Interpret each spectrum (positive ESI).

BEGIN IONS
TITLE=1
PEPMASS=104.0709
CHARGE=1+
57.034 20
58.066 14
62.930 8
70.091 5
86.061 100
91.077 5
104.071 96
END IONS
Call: Likely 3-aminoisobutanoic acid, CC(CN)C(=O)O (C4H9NO2, [M+H]+). RT = 5.5 min Collision energy 35.
Annotated peaks: 104.071 = precursor; 86.061 = C4H8NO+ loss of H2O; 58.066 = C3H8N+ loss of CH2O2; 57.034 = C3H5O+ loss of CH5NO
Possible structures for C4H9NO2 [M+H]+ (probability): 3-aminoisobutanoic acid, CC(CN)C(=O)O: 0.80; other: 0.20

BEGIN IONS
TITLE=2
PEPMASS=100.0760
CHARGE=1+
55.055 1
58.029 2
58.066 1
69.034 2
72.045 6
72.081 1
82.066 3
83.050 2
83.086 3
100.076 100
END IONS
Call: Likely formula C5H9NO ([M+H]+, ion C5H10NO+). RT = 5.1 min Collision energy 35.
Annotated peaks: 100.076 = precursor; 83.050 = C5H7O+ loss of NH3; 82.066 = C5H8N+ loss of H2O; 72.081 = C4H10N+ loss of CO; 72.045 = C3H6NO+ loss of C2H4; 69.034 = C4H5O+ loss of CH5N; 58.066 = C3H8N+ loss of C2H2O; 58.029 = C2H4NO+ loss of C3H6; 55.055 = C4H7+ loss of CH3NO
Possible structures for C5H9NO [M+H]+ (probability): Butyl isocyanate, CCCCN=C=O: 0.16; 4-ethylazetidin-2-one, CCC1CC(=O)N1: 0.07; other: 0.77

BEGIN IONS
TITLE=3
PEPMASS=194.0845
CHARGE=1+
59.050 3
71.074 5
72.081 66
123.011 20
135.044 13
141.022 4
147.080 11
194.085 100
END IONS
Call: Best ion formula, uncertain: C7H16NO3S+. RT = 5.5 min Collision energy 35.
Annotated peaks: 194.085 = precursor; 123.011 = C3H7O3S+ loss of C4H9N; 72.081 = C4H10N+; 59.050 = C3H7O+

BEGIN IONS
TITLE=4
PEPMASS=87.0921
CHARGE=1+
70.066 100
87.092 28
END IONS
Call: Likely formula C4H10N2 ([M+H]+, ion C4H11N2+). RT = 5.6 min Collision energy 35.
Annotated peaks: 87.092 = precursor; 70.066 = C4H8N+ loss of NH3
Possible structures for C4H10N2 [M+H]+ (probability): 2-methylprop-1-ene-1,1-diamine, CC(C)=C(N)N: 0.11; 1-imino-2-methylpropan-2-amine, CC(C)(N)C=N: 0.04; but-3-ene-1,1-diamine, C=CCC(N)N: 0.04; 2-(methylideneamino)propan-2-amine, C=NC(C)(C)N: 0.04; pyrrolidin-3-amine, NC1CCNC1: 0.03; other: 0.74

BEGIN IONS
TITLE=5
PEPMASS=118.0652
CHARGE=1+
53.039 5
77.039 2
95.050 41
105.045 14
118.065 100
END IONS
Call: Best ion formula, uncertain: C8H8N+. RT = 5.0 min Collision energy 35.

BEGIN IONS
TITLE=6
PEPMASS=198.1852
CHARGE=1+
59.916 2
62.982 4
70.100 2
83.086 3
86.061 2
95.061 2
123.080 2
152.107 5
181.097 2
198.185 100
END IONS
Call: The ion is C12H24NO+. A better scan would help confirm this. The spectrum may be mixed. RT = 5.4 min Collision energy 35.

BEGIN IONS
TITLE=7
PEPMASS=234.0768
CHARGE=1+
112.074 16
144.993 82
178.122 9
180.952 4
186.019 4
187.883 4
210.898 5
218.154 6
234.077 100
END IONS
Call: Tentatively C[N+](C)(CCO)CCCS(=O)(=O)[O-] (C7H17NO4S, [M+Na]+). Likely class: Organic sulfonic acids and derivatives. RT = 5.5 min Collision energy 35.
Annotated peaks: 234.077 = precursor; 144.993 = C3H6NaO3S+ loss of C4H11NO; 112.074 = C4H11NNaO+
Possible structures for C7H17NO4S [M+Na]+ (probability): C[N+](C)(CCO)CCCS(=O)(=O)[O-]: 0.54; other: 0.46

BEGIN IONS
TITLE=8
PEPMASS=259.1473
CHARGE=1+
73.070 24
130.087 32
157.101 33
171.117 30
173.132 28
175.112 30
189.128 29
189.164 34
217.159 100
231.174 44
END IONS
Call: Fragments with one fitting formula: 171.117 C13H15+, 157.101 C12H13+, 130.087 C6H12NO2+. RT = 5.6 min Collision energy 35.

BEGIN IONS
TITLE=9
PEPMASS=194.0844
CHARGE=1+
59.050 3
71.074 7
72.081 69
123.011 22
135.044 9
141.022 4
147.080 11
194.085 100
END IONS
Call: Best ion formula, uncertain: C7H16NO3S+. RT = 5.3 min Collision energy 35.
Annotated peaks: 194.085 = precursor; 123.011 = C3H7O3S+ loss of C4H9N; 72.081 = C4H10N+; 59.050 = C3H7O+

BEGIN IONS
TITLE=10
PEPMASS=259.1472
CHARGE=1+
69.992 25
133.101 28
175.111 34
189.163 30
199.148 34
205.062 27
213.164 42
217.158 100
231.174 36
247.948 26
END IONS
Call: Fragments with one fitting formula: 133.101 C10H13+. RT = 5.3 min Collision energy 35.

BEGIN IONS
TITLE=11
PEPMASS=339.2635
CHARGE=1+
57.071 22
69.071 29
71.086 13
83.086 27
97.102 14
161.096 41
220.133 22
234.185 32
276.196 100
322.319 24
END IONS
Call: Fragments with one fitting formula: 97.102 C7H13+. RT = 5.1 min Collision energy 35.

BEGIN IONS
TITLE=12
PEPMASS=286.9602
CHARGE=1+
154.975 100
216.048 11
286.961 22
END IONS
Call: Reads as inorganic or metal-containing ion. RT = 5.4 min Collision energy 35.

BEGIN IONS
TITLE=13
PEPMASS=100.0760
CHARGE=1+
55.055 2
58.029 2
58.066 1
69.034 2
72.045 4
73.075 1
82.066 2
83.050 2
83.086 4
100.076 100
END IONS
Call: Likely formula C5H9NO ([M+H]+, ion C5H10NO+). RT = 5.5 min Collision energy 35.
Annotated peaks: 100.076 = precursor; 83.050 = C5H7O+ loss of NH3; 82.066 = C5H8N+ loss of H2O; 72.045 = C3H6NO+ loss of C2H4; 69.034 = C4H5O+ loss of CH5N; 58.066 = C3H8N+ loss of C2H2O; 58.029 = C2H4NO+ loss of C3H6; 55.055 = C4H7+ loss of CH3NO
Possible structures for C5H9NO [M+H]+ (probability): Butyl isocyanate, CCCCN=C=O: 0.16; 4-ethylazetidin-2-one, CCC1CC(=O)N1: 0.07; other: 0.77

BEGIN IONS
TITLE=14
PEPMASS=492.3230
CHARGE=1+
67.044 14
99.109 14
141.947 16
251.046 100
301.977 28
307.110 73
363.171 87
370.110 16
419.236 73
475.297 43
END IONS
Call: The ion is C28H47NO4P+. A better scan would help confirm this. RT = 5.4 min Collision energy 35.

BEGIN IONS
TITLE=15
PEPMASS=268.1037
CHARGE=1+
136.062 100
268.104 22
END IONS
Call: The ion is C10H14N5O4+. A better scan would help confirm this. RT = 5.4 min Collision energy 35.
Annotated peaks: 268.104 = precursor; 136.062 = C5H6N5+
Possible structures for C10H13N5O4 [M+H]+ (probability): 2-(hydroxymethyl)-5-(2-imino-1H-purin-9-yl)oxolane-3,4-diol, N=c1nc2c(c[nH]1)ncn2C1OC(CO)C(O)C1O: 0.11; Adenosine, Nc1ncnc2c1ncn2C1OC(CO)C(O)C1O: 0.06; 2-(6-aminopurin-9-yl)-5-methoxyoxolane-3,4-diol, COC1OC(n2cnc3c(N)ncnc32)C(O)C1O: 0.05; Nc1nncc2c1ncn2C1OC(CO)C(O)C1O: 0.03; other: 0.75

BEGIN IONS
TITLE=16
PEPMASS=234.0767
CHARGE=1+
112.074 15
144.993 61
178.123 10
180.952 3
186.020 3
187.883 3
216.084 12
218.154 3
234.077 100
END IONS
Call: Tentatively C[N+](C)(CCO)CCCS(=O)(=O)[O-] (C7H17NO4S, [M+Na]+). Likely class: Organic sulfonic acids and derivatives. RT = 5.7 min Collision energy 35.
Annotated peaks: 234.077 = precursor; 144.993 = C3H6NaO3S+ loss of C4H11NO; 112.074 = C4H11NNaO+
Possible structures for C7H17NO4S [M+Na]+ (probability): C[N+](C)(CCO)CCCS(=O)(=O)[O-]: 0.53; other: 0.47

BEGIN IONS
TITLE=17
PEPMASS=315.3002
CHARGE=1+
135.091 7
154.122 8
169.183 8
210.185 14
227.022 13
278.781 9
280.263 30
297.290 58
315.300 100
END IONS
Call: The ion is C18H39N2O2+. RT = 5.7 min Collision energy 35.

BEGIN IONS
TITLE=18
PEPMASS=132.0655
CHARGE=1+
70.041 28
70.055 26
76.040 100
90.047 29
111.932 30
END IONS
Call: Likely formula C5H9NO3 ([M+H]+, ion C5H10NO3+). RT = 5.1 min Collision energy 35.
Annotated peaks: 76.040 = C2H6NO2+ loss of C3H4O

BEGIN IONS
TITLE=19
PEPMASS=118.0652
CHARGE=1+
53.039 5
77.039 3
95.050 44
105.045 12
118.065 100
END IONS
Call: Best ion formula, uncertain: C8H8N+. RT = 5.6 min Collision energy 35.

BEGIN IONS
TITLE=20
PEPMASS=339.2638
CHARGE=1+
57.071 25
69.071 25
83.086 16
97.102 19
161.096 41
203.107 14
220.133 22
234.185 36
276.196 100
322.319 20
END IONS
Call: Fragments with one fitting formula: 97.102 C7H13+, 83.086 C6H11+. RT = 5.5 min Collision energy 35.

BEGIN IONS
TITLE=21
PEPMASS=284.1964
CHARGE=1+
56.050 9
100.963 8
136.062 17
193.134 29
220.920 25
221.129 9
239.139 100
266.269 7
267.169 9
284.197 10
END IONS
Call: Best ion formula, uncertain: C14H26N3O3+. RT = 5.3 min Collision energy 35.
Annotated peaks: 284.197 = precursor; 239.139 = C12H19N2O3+ loss of C2H7N; 221.129 = C12H17N2O2+ loss of C2H9NO; 193.134 = C11H17N2O+ loss of C3H9NO2; 56.050 = C3H6N+

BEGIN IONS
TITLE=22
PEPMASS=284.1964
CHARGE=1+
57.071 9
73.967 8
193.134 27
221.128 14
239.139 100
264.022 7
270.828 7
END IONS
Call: Best ion formula, uncertain: C14H26N3O3+. RT = 5.7 min Collision energy 35.
Annotated peaks: 239.139 = C12H19N2O3+ loss of C2H7N; 221.128 = C12H17N2O2+ loss of C2H9NO; 193.134 = C11H17N2O+ loss of C3H9NO2; 57.071 = C4H9+

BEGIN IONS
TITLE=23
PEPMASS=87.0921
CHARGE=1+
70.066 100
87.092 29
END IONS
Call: Likely formula C4H10N2 ([M+H]+, ion C4H11N2+). RT = 5.1 min Collision energy 35.
Annotated peaks: 87.092 = precursor; 70.066 = C4H8N+ loss of NH3
Possible structures for C4H10N2 [M+H]+ (probability): 2-methylprop-1-ene-1,1-diamine, CC(C)=C(N)N: 0.11; 1-imino-2-methylpropan-2-amine, CC(C)(N)C=N: 0.04; but-3-ene-1,1-diamine, C=CCC(N)N: 0.04; 2-(methylideneamino)propan-2-amine, C=NC(C)(C)N: 0.04; pyrrolidin-3-amine, NC1CCNC1: 0.03; other: 0.74

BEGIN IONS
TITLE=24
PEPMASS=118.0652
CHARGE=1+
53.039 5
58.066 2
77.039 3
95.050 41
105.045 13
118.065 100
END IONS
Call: Best ion formula, uncertain: C8H8N+. RT = 5.2 min Collision energy 35.

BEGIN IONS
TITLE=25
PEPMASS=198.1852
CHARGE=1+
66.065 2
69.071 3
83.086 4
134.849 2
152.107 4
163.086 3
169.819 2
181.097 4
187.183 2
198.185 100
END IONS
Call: Best ion formula, uncertain: C12H24NO+. The spectrum may be mixed. RT = 5.6 min Collision energy 35.

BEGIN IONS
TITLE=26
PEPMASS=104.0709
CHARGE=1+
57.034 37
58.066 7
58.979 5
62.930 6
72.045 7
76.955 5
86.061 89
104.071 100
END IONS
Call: Likely 3-aminoisobutanoic acid, CC(CN)C(=O)O (C4H9NO2, [M+H]+). RT = 5.1 min Collision energy 35.
Annotated peaks: 104.071 = precursor; 86.061 = C4H8NO+ loss of H2O; 72.045 = C3H6NO+ loss of CH4O; 58.066 = C3H8N+ loss of CH2O2; 57.034 = C3H5O+ loss of CH5NO
Possible structures for C4H9NO2 [M+H]+ (probability): 3-aminoisobutanoic acid, CC(CN)C(=O)O: 0.79; other: 0.21

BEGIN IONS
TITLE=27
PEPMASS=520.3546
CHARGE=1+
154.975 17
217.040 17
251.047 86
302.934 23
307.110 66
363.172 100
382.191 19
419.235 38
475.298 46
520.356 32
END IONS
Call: Likely formula C30H47O4P ([M+NH4]+, ion C30H51NO4P+). RT = 5.2 min Collision energy 35.
Annotated peaks: 520.356 = precursor; 475.298 = C28H44O4P+ loss of C2H7N; 419.235 = C24H36O4P+; 363.172 = C20H28O4P+; 307.110 = C16H20O4P+; 251.047 = C12H12O4P+
Possible structures for C30H47O4P [M+NH4]+ (probability): bis(2,4-ditert-butylphenyl) ethyl phosphate, CCOP(=O)(Oc1ccc(C(C)(C)C)cc1C(C)(C)C)Oc1ccc(C(C)(C)C)cc1C(C)(C)C: 0.52; other: 0.48

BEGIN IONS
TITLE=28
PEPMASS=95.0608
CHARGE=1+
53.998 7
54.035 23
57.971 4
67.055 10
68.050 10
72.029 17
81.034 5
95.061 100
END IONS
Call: Losses from the precursor: HCN to 68.050. RT = 5.5 min Collision energy 35.

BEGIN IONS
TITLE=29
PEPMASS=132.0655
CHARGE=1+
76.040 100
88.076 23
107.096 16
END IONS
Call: Likely formula C5H9NO3 ([M+H]+, ion C5H10NO3+). RT = 5.3 min Collision energy 35.
Annotated peaks: 88.076 = C4H10NO+ loss of CO2; 76.040 = C2H6NO2+ loss of C3H4O

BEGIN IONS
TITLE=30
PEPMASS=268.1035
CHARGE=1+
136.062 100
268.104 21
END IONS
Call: The ion is C10H14N5O4+. A better scan would help confirm this. RT = 5.2 min Collision energy 35.
Annotated peaks: 268.104 = precursor; 136.062 = C5H6N5+
Possible structures for C10H13N5O4 [M+H]+ (probability): 2-(hydroxymethyl)-5-(2-imino-1H-purin-9-yl)oxolane-3,4-diol, N=c1nc2c(c[nH]1)ncn2C1OC(CO)C(O)C1O: 0.29; 2-(6-aminopurin-9-yl)-5-methoxyoxolane-3,4-diol, COC1OC(n2cnc3c(N)ncnc32)C(O)C1O: 0.09; Adenosine, Nc1ncnc2c1ncn2C1OC(CO)C(O)C1O: 0.08; 2-(hydroxymethyl)-5-(6-imino-7H-purin-1-yl)oxolane-3,4-diol, N=c1c2[nH]cnc2ncn1C1OC(CO)C(O)C1O: 0.03; other: 0.51

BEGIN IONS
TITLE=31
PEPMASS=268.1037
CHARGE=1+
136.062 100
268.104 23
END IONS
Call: The ion is C10H14N5O4+. A better scan would help confirm this. RT = 5.6 min Collision energy 35.
Annotated peaks: 268.104 = precursor; 136.062 = C5H6N5+
Possible structures for C10H13N5O4 [M+H]+ (probability): 2-(hydroxymethyl)-5-(2-imino-1H-purin-9-yl)oxolane-3,4-diol, N=c1nc2c(c[nH]1)ncn2C1OC(CO)C(O)C1O: 0.12; 2-(6-aminopurin-9-yl)-5-methoxyoxolane-3,4-diol, COC1OC(n2cnc3c(N)ncnc32)C(O)C1O: 0.08; Adenosine, Nc1ncnc2c1ncn2C1OC(CO)C(O)C1O: 0.07; 2-(hydroxymethyl)-5-(6-imino-7H-purin-1-yl)oxolane-3,4-diol, N=c1c2[nH]cnc2ncn1C1OC(CO)C(O)C1O: 0.03; other: 0.70

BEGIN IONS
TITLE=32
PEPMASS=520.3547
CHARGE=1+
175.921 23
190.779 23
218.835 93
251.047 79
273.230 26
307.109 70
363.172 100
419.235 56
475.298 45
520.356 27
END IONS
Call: Best ion formula, uncertain: C30H51NO4P+. A better scan would help confirm this. RT = 5.6 min Collision energy 35.

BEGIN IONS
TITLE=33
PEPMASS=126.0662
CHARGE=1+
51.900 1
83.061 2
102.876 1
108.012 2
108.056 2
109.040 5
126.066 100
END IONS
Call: [M+H]+ of C5H7N3O; a weak lead is 5-methylcytosine, Cc1cnc(=O)[nH]c1N or something close to it. Likely class: Diazines. RT = 5.6 min Collision energy 35.
Annotated peaks: 126.066 = precursor; 109.040 = C5H5N2O+ loss of NH3; 108.056 = C5H6N3+ loss of H2O; 83.061 = C4H7N2+ loss of HNCO
Possible structures for C5H7N3O [M+H]+ (probability): 5-methylcytosine, Cc1cnc(=O)[nH]c1N: 0.41; 1-Methylcytosine, Cn1ccc(N)nc1=O: 0.07; other: 0.52

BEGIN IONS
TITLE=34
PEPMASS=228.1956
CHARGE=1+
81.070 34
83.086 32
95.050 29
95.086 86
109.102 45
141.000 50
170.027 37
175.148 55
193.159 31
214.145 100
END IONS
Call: The ion is C13H26NO2+. RT = 5.6 min Collision energy 35.
Annotated peaks: 193.159 = C13H21O+ loss of H2O + NH3; 175.148 = C13H19+ loss of 2 H2O + NH3; 109.102 = C8H13+; 95.086 = C7H11+; 95.050 = C6H7O+; 83.086 = C6H11+; 81.070 = C6H9+

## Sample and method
MS platform: Q Exactive
This injection: method: HILIC positive mode DDA; run type: standard; material: standard mix of compounds in water; sample source: Standards; chromatography: HILIC; SeQuant ZIC- pHILIC (150 x 2.1mm,5um)
Project: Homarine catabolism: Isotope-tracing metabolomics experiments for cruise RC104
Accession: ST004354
